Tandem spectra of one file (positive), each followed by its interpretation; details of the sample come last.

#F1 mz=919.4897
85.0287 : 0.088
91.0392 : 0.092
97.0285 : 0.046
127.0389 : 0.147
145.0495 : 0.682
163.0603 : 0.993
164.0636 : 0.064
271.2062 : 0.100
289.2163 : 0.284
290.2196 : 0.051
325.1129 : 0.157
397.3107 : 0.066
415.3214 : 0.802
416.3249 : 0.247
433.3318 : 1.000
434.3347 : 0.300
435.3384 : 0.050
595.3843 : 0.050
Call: Tentatively CC1CCC2(OC1)OC1CC3C4CCC5CC(OC6OC(CO)C(OC7OC(CO)C(O)C(O)C7O)C(O)C6OC6OC(CO)C(O)C(O)C6O)C(O)CC5(C)C4CCC3(C)C1C2C or a related isomer (C45H74O19, [M+H]+). Confidence 0.52. Eluted at 6.1 min.
Possible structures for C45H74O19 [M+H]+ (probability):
- CC1=C(CCC(C)COC2OC(CO)C(O)C(O)C2O)OC2CC3C4CCC5CC(OC6OC(CO)C(O)C(O)C6OC6OC(CO)C(O)C(O)C6O)C(O)CC5(C)C4CCC3(C)C12: 4%
- CC1CCC2(OC1)OC1CC3C4CCC5CC(OC6OC(CO)C(O)C(OC7OC(CO)C(O)C(O)C7OC7OC(CO)C(O)C(O)C7O)C6O)C(O)CC5(C)C4CCC3(C)C1C2C: 4%
- CC1CCC2(OC1)OC1CC3C4CCC5CC(OC6OC(CO)C(OC7OC(CO)C(O)C(O)C7O)C(O)C6OC6OC(CO)C(O)C(O)C6O)C(O)CC5(C)C4CCC3(C)C1C2C: 3%
- not listed: 89%

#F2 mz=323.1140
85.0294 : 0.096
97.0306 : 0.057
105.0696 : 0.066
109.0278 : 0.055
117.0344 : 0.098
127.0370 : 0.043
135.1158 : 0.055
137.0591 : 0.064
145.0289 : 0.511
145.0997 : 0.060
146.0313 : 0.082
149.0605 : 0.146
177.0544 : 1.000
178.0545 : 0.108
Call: Tentatively COc1cc(C=CC(=O)OC2C(C)OC(O)C(O)C2O)ccc1O or a related isomer (C16H20O8, [M+H-H2O]+). Confidence 0.52. Eluted at 6.2 min.
Possible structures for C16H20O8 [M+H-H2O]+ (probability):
- COc1cc(C=CC(=O)OC2C(C)OC(O)C(O)C2O)ccc1O: 25%
- COc1cc(C=CC(=O)OC2C(O)C(C)OC(O)C2O)ccc1O: 6%
- COc1cc(C=CC(=O)OC2C(O)OC(C)C(O)C2O)ccc1O: 6%
- not listed: 63%

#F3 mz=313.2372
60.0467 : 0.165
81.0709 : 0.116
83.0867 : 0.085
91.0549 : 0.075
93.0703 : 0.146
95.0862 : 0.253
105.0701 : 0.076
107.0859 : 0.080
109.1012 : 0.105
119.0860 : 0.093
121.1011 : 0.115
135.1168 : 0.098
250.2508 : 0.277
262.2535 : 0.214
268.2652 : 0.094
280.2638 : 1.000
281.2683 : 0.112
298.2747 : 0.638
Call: Peaks explained: 121.1011 C9H13+, 109.1012 C8H13+, 95.0862 C7H11+, 93.0703 C7H9+. Best ion formula, uncertain: C18H33O4+. Much of the strong signal is not assigned to this ion. Eluted at 6.2 min.

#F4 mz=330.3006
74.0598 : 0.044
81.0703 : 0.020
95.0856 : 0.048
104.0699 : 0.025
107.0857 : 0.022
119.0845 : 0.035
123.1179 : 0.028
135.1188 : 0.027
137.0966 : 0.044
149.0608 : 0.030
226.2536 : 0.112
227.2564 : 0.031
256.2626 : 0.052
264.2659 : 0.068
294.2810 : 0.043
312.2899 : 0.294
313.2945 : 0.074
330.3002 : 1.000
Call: Main product ions: 312.2899 C19H38NO2+, 226.2536 C15H32N+. Ion C19H40NO3+, likely [M+H]+ of C19H39NO3; structure open. Confidence 0.81. Eluted at 6.2 min.

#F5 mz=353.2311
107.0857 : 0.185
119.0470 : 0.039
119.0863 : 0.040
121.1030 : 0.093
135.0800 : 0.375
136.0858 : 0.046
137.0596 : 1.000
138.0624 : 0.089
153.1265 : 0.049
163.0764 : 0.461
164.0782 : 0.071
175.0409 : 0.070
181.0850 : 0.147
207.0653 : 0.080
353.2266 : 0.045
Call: Ion C18H34NaO5+, likely [M+Na]+ of C18H34O5; structure open. This ion alone may not settle the call. Confidence 0.82. Eluted at 6.2 min.

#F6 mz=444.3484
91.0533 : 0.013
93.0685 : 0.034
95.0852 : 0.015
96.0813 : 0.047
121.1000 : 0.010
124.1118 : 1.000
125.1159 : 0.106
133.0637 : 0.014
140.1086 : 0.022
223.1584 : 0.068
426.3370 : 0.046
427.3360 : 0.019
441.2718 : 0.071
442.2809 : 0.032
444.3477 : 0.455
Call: Composition C28H46NO3+; not identified further. This scan alone may not settle the call. Confidence 0.91. Eluted at 6.2 min.

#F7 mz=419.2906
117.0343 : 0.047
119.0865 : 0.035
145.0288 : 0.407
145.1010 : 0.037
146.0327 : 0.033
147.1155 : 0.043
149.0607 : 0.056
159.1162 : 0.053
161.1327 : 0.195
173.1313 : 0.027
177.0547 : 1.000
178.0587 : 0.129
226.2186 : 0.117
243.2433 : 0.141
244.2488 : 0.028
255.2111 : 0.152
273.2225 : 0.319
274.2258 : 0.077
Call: Ion C24H39N2O4+, likely [M+H]+ of C24H38N2O4; structure open. Confidence 0.80. Eluted at 6.3 min.

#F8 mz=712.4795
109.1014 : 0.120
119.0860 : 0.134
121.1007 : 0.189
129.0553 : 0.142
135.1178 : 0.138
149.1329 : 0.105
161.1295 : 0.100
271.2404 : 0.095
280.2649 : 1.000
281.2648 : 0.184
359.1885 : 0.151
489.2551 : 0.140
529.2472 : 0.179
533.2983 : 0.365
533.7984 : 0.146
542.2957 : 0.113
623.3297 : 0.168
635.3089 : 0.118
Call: Main product ions: 135.1178 C10H15+, 129.0553 C6H9O3+, 121.1007 C9H13+, 119.0860 C9H11+. Best ion formula, uncertain: C42H66NO8+. Eluted at 6.3 min.

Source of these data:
Source given for the study: food metagenome
Acquired on: maXis
Study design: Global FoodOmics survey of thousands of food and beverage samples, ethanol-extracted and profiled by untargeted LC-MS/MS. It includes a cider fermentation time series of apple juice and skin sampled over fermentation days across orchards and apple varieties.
Run details: material: food; extract: ethanol-water; method: C18 reverse phase, positive ESI, maXis Impact HD
Dataset: GFOP - Food - Plate1-26;28
Keywords: Food, Global FoodOmics, GFOP, Beverage
